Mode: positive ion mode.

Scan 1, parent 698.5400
87.0455,2 89.0602,14 [C4H9O2+] 95.0869,3 117.0919,2 133.0860,10 177.1148,3 200.2371,4 [C13H30N+] 209.0512,2 283.2684,3 311.2444,3 311.2942,100 [C20H39O2+] 312.2975,26
[M+NH4]+ of C36H72O11; probably CCCCCCCCCCCCCCCCCC(=O)OCCOCCOCCOCCOCCOCCOCCOCCOCCO or a near isomer. Class: Fatty Acyls. Observed at 7.0 min.
Possible structures for C36H72O11 [M+NH4]+ (probability): CCCCCCCCCCCCCCCCCC(=O)OCCOCCOCCOCCOCCOCCOCCOCCOCCO 0.73; not listed 0.27

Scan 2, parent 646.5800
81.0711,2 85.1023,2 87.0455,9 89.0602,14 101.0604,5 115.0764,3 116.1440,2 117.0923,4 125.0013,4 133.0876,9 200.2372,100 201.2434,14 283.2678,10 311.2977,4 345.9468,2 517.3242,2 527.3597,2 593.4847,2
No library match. Formula candidates: C41H76NO4+ (score 0.24, explains 50%). Small ions: 101.0604 C5H9O2+, 89.0602 C4H9O2+. Observed at 7.0 min.

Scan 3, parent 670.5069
81.0713,2 85.1026,6 87.0455,7 89.0602,33 [C4H9O2+] 97.1025,2 101.0609,2 115.0763,2 117.0926,10 130.1608,10 133.0771,3 133.0859,18 177.1140,3 200.2372,13 [C13H30N+] 283.2338,5 283.2629,100 [C18H35O2+] 284.2664,22 311.2991,2 312.3019,2
[M+NH4]+ of C34H68O11; probably CCCCCCCCCCCCCCCC(=O)OCCOCCOCCOCCOCCOCCOCCOCCOCCO or a near isomer. Class: Fatty Acyls. Observed at 7.0 min.
Possible structures for C34H68O11 [M+NH4]+ (probability): CCCCCCCCCCCCCCCC(=O)OCCOCCOCCOCCOCCOCCOCCOCCOCCO 0.72; not listed 0.28

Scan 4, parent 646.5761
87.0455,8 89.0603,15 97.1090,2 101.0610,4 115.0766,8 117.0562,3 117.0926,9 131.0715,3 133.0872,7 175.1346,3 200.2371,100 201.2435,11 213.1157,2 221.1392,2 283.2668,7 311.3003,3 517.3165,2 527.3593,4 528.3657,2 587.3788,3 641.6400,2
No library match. Formula candidates: C41H76NO4+ (score 0.60, explains 45%). Top candidate: [M+NH4]+ of C41H72O4. If C41H76NO4+: fragment formulas: 200.2371 C13H30N+, 115.0766 C6H11O2+, 101.0610 C5H9O2+. Observed at 7.1 min.

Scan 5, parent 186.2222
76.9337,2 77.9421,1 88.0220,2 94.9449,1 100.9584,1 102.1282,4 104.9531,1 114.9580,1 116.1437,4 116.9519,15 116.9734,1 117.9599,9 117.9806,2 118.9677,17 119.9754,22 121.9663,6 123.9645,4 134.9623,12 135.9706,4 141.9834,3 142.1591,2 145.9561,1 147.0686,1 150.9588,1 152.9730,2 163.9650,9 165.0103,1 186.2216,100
Best ion formula, uncertain: C12H28N+. May be an in-source fragment. Observed at 7.1 min.

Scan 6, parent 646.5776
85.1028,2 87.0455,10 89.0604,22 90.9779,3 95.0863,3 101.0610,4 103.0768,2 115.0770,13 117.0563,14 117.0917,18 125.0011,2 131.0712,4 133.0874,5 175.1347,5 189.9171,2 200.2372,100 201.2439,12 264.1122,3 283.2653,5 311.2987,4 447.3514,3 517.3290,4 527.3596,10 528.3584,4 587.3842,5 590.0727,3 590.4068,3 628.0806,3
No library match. Formula candidates: C41H76NO4+ (score 0.62, explains 45%). Top candidate: [M+NH4]+ of C41H72O4. If C41H76NO4+: fragment formulas: 283.2653 C18H35O2+, 200.2372 C13H30N+, 117.0917 C6H13O2+. Observed at 7.2 min.

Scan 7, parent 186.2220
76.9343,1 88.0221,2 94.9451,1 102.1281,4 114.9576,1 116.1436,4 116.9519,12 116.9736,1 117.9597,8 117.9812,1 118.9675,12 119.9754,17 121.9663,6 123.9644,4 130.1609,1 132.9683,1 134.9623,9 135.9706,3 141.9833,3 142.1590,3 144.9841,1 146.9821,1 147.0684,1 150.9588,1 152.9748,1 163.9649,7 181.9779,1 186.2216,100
Ion formula C12H28N+; adduct and structure open. May be an in-source fragment. Observed at 7.2 min.

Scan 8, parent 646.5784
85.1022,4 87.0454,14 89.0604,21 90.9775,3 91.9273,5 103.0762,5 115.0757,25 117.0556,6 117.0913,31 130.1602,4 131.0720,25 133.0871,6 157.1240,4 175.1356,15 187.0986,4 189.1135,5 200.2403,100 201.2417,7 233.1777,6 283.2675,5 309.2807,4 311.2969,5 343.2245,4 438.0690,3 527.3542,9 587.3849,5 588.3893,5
Best ion formula, uncertain: C41H76NO4+. Observed at 7.3 min.

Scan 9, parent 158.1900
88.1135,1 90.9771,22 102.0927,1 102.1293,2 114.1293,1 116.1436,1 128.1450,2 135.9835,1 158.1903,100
Best ion formula, uncertain: C10H24N+. The call may need more than this one scan. Observed at 7.3 min.

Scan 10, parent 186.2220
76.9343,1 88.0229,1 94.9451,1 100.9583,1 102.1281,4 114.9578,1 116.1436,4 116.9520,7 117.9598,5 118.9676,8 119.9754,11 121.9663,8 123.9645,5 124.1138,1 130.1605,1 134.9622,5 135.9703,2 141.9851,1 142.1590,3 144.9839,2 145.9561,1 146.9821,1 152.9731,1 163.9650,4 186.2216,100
Best ion formula, uncertain: C12H28N+. May be an in-source fragment. Observed at 7.4 min.

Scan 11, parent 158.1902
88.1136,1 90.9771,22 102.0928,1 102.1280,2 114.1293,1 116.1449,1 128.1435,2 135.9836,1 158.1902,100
Best ion formula, uncertain: C10H24N+. The call may need more than this one scan. Observed at 7.4 min.

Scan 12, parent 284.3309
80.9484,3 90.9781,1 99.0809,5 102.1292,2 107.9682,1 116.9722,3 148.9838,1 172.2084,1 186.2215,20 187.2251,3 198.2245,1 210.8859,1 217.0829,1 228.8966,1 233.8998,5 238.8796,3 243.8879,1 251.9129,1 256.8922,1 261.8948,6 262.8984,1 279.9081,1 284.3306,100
Best ion formula, uncertain: C19H42N+. A better scan would help confirm this. Observed at 7.4 min.

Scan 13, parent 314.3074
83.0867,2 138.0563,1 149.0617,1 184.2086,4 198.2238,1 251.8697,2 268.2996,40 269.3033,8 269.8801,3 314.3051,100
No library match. Formula candidates: C19H40NO2+ (score 0.48, explains 35%). Small ions: 83.0867 C6H11+. Observed at 7.5 min.

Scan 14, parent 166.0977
83.0609,5 [C4H7N2+ (loss of C4H5NO)] 124.0871,100 [C6H10N3+ (loss of C2H2O)] 125.0712,8 [C6H9N2O+ (loss of C2H3N)] 125.0822,31 125.0905,7 148.0866,4 166.0973,27 [C8H12N3O+ (precursor)]
C8H12N3O+; most likely C8H11N3O as [M+H]+. No structure assigned. Observed at 7.5 min.
Possible structures for C8H11N3O [M+H]+ (probability): N-(2,5-dimethylpyrimidin-4-yl)acetamide, CC(=O)Nc1nc(C)ncc1C (in silico) 0.09; CC(=O)Nc1cnc(C)nc1C (in silico) 0.04; CC(=O)Nc1nc(C)cnc1C (in silico) 0.04; not listed 0.83

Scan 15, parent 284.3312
80.9485,3 90.9781,1 99.0808,5 102.1292,1 107.9685,1 116.9736,1 148.9835,1 172.2086,1 186.2216,21 [C12H28N+ (loss of C7H14)] 187.2252,3 233.8996,3 238.8815,1 240.2714,1 261.8951,3 284.3306,100 [C19H42N+ (precursor)]
Best ion formula, uncertain: C19H42N+. A better scan would help confirm this. Observed at 7.5 min.

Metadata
Organism or sample type: Homo sapiens
Mass spectrometer: Q Exactive
Preparation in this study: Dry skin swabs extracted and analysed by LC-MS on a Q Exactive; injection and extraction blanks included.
Clinical group: pre rupture
Time: 0 days since placement
Material: skin swab, left hip (dry swab)
Data set: Swabs from Forensics Body Decomposition Project
Tags: Corpse, Swab, Decomposition
Repository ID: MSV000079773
